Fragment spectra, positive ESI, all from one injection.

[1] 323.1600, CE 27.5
79.055 48 C6H7+
81.071 32
96.081 117 C6H10N+
124.076 365 C7H10NO+
136.076 612 C8H10NO+
164.070 999 C9H10NO2+
165.074 36
182.081 801 C9H12NO3+
294.076 41
309.099 72
Ion formula probably C16H23N2O5+. Estimated probability 0.51.

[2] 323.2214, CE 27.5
55.019 61 C3H3O+
55.055 291 C4H7+
67.055 181 C5H7+
69.034 58 C4H5O+
69.071 179 C5H9+
79.055 167 C6H7+
81.070 198 C6H9+
83.086 115 C6H11+
91.055 122 C7H7+
93.070 147 C7H9+
95.050 67 C6H7O+
95.086 108 C7H11+
97.065 36
97.102 221 C7H13+
105.070 92 C8H9+
107.050 40 C7H7O+
107.086 128 C8H11+
109.102 50 C8H13+
117.070 35
119.086 97 C9H11+
121.065 34
121.101 50 C9H13+
123.080 62 C8H11O+
125.096 202 C8H13O+
131.085 59 C10H11+
135.080 74 C9H11O+
145.101 41 C11H13+
147.080 42 C10H11O+
153.091 38
203.128 99 C10H19O4+
223.132 99 C13H19O3+
273.185 81 C18H25O2+ (CH6O2 lost)
291.195 999 C18H27O3+ (CH4O lost)
292.198 38
305.210 243 C19H29O3+ (H2O lost)
323.222 62 C19H31O4+ (precursor)
A weak lead: FA 18:4;O2 methyl ester, C19H30O4, [M+H]+. Estimated probability 0.69.

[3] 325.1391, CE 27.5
57.034 31
58.066 95 C3H8N+
69.034 177 C4H5O+
71.050 49 C4H7O+
81.034 178 C5H5O+
85.029 43 C4H5O2+
99.044 73 C5H7O2+
118.065 66 C8H8N+
145.076 82 C9H9N2+
147.092 85 C9H11N2+
173.071 122 C10H9N2O+
175.086 75 C10H11N2O+
191.081 999 C10H11N2O2+ from *n1c(=O)c(=O)[nH]c2cc(C)c(C)cc21
192.085 34
307.128 267 C15H19N2O5+ (H2O lost)
311.115 66
325.139 178 C15H21N2O6+ (precursor)
Likely Quinoxalinedione + 2Methyl +, Cc1cc2[nH]c(=O)c(=O)n(CC(O)C(O)C(O)CO)c2cc1C (C15H20N2O6, [M+H]+). Estimated probability 0.82.
Candidates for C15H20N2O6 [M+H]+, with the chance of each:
Quinoxalinedione + 2Methyl +, Cc1cc2[nH]c(=O)c(=O)n(CC(O)C(O)C(O)CO)c2cc1C (82%)
something else (18%)

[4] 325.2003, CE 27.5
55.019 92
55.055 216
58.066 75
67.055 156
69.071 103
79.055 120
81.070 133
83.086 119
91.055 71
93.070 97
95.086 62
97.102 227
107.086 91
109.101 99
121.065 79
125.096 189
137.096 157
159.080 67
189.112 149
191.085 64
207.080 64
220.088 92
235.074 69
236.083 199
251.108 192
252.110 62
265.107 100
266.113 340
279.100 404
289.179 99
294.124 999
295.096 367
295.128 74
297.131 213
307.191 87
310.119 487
Ion formula probably C18H29O5+. Some main peaks are unassigned, so the spectrum may be mixed.

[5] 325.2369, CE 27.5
55.055 149 C4H7+
57.034 68 C3H5O+
57.071 91 C4H9+
67.055 999 C5H7+
69.071 117 C5H9+
79.055 562 C6H7+
81.070 980 C6H9+
83.086 68 C6H11+
85.065 60 C5H9O+
91.055 295 C7H7+
93.070 759 C7H9+
95.050 71 C6H7O+
95.086 659 C7H11+
99.081 79 C6H11O+
105.070 186 C8H9+
107.086 450 C8H11+
109.101 404 C8H13+
117.070 140 C9H9+
119.086 175 C9H11+
121.101 564 C9H13+
123.117 296 C9H15+
131.085 213 C10H11+
133.101 232 C10H13+
135.117 615 C10H15+
137.132 76 C10H17+
145.101 186 C11H13+
147.117 147 C11H15+
149.132 284 C11H17+
159.117 229 C12H15+
173.132 183 C13H17+
205.195 166 C15H25+
215.179 543 C16H23+
233.190 793 C16H25O+ (C3H8O3 lost)
251.200 92 C16H27O2+ (C3H6O2 lost)
307.226 86
325.236 207 C19H33O4+ (precursor)
Probably MG 16:3, C19H32O4, as [M+H]+. Estimated probability 0.85.

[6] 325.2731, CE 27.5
55.055 139 C4H7+
58.066 108
67.055 99 C5H7+
69.071 999 C5H9+
79.055 36
81.070 323 C6H9+
83.086 66 C6H11+
93.070 98 C7H9+
95.086 241 C7H11+
97.065 61 C6H9O+
99.081 50 C6H11O+
105.070 50 C8H9+
107.086 70 C8H11+
109.101 110 C8H13+
111.117 289 C8H15+
121.101 72 C9H13+
123.117 51 C9H15+
135.117 49 C10H15+
139.112 187 C9H15O+
157.122 39
191.085 59
207.080 36
219.080 45
220.089 69
221.096 37
235.075 54
236.083 131
251.106 152
267.104 62
279.101 282
294.125 652
295.097 261
295.128 47
307.263 214 C20H35O2+ (H2O lost)
310.120 294
325.274 48 C20H37O3+ (precursor)
Ion C20H37O3+, likely [M+H]+ of C20H36O3; structure open. Estimated probability 0.76.

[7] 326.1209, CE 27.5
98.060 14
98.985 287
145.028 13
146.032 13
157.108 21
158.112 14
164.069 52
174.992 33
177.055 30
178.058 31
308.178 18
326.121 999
Losses from the precursor: C6H10O5 to 164.069. Fragments with one fitting formula: 157.108 C6H13N4O+.

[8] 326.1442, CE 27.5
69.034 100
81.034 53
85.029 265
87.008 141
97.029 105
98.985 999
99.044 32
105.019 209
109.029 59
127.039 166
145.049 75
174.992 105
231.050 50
Ion C12H24NO9+, likely [M+NH4]+ of C12H20O9; structure open. Some main peaks are unassigned, so the spectrum may be mixed.

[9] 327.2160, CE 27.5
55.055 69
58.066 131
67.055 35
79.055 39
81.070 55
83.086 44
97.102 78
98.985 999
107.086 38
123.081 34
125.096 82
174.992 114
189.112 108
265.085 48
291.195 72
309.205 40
Ion formula probably C18H31O5+. Some main peaks are unassigned, so the spectrum may be mixed.

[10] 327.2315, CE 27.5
55.055 97 C4H7+
57.034 34
57.071 38
58.066 310
67.055 98 C5H7+
69.071 86 C5H9+
71.050 87 C4H7O+
79.055 79 C6H7+
81.070 108 C6H9+
89.060 37
91.055 95 C7H7+
93.070 266 C7H9+
95.050 211 C6H7O+
95.086 305 C7H11+
98.985 999
105.070 226 C8H9+
107.086 182 C8H11+
109.065 46 C7H9O+
117.070 90 C9H9+
119.085 80 C9H11+
121.065 67 C8H9O+
121.102 64 C9H13+
123.081 56 C8H11O+
130.078 52
133.101 41 C10H13+
135.080 183 C9H11O+
135.116 78 C10H15+
145.101 282 C11H13+
147.116 35
163.112 207 C11H15O+
174.992 104
191.143 60 C13H19O+
205.158 145 C14H21O+
265.086 153
283.096 98
327.231 306 C22H31O2+ (precursor)
Ion formula C22H31O2+; adduct and structure open. Estimated probability 0.97.

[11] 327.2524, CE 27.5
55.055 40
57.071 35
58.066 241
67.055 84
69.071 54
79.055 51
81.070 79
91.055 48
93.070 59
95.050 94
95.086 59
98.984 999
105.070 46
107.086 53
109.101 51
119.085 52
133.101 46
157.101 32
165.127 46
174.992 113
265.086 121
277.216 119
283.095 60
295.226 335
Ion C19H35O4+, likely [M+H]+ of C19H34O4; structure open. Some main peaks are unassigned, so the spectrum may be mixed.

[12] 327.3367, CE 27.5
57.071 96 C4H9+
58.066 271 C3H8N+
67.055 42 C5H7+
69.071 33
71.086 74 C5H11+
72.081 595 C4H10N+
81.070 49 C6H9+
83.086 37
85.102 40 C6H13+
95.086 61 C7H11+
98.985 999
109.101 33
174.992 119
251.070 31
265.086 137
283.096 75
310.310 425 C20H40NO+ (NH3 lost)
327.337 430 C20H43N2O+ (precursor)
Ion formula C20H43N2O+; adduct and structure open. Class: Fatty Acyls. Estimated probability 1.00.

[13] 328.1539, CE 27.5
58.066 997 C3H8N+
98.984 308
138.055 34
166.050 58 C8H8NO3+
195.080 46 C14H11O+
205.065 61
222.069 35
223.076 70 C15H11O2+
233.060 41 C16H9O2+ (C3H13NO2 lost)
237.090 61 C16H13O2+ (C3H9NO2 lost)
251.070 118 C16H11O3+ (C3H11NO lost)
265.086 242 C17H13O3+ (C2H9NO lost)
268.073 81
283.096 300 C17H15O4+ (C2H7N lost)
285.111 48 C17H17O4+ (C2H5N lost)
297.111 36
310.071 31
328.154 999 C19H22NO4+ (precursor)
Ion C19H22NO4+, likely [M]+ of C19H22NO4; structure open. Estimated probability 0.85.

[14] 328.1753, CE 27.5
91.055 41 C7H7+
93.070 78 C7H9+
103.055 51 C8H7+
121.065 999 C8H9O+
166.123 106 C10H16NO+
328.175 378 C16H26NO6+ (precursor)
[M+H]+ of C16H25NO6; probably CN(C)CCc1ccc(OC2OC(CO)C(O)C(O)C2O)cc1 or a near isomer. Class: Organooxygen compounds. Estimated probability 0.72.
Candidates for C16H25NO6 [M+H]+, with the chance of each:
CN(C)CCc1ccc(OC2OC(CO)C(O)C(O)C2O)cc1 (72%)
something else (28%)

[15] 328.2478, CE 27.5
53.039 51 C4H5+
55.019 43 C3H3O+
55.055 568 C4H7+
58.066 478
67.055 141 C5H7+
69.034 50 C4H5O+
69.071 121 C5H9+
79.055 254 C6H7+
81.071 169 C6H9+
83.050 43 C5H7O+
83.086 350 C6H11+
91.055 113 C7H7+
93.070 108 C7H9+
95.086 66 C7H11+
97.102 707 C7H13+
98.985 999
105.070 139 C8H9+
107.086 698 C8H11+
119.086 50 C9H11+
125.096 623 C8H13O+
131.086 39
133.101 47 C10H13+
135.080 57 C9H11O+
143.106 48 C8H15O2+
145.101 47 C11H13+
171.102 115 C9H15O3+
174.992 52
183.118 48
189.112 878 C9H17O4+
223.074 56
257.189 76 C18H25O+ (H9NO3 lost)
265.086 223
275.200 570 C18H27O2+ (2 H2O + NH3 lost)
276.202 58
283.095 91
Ion formula C18H34NO4+; adduct and structure open. Estimated probability 0.93.

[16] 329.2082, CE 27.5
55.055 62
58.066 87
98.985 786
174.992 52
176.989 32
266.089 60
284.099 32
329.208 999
Fragments with one fitting formula: 58.066 C3H8N+, 55.055 C4H7+.

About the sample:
Species named by the depositors: Aconitum carmichaelii
Instrument: Q Exactive
Data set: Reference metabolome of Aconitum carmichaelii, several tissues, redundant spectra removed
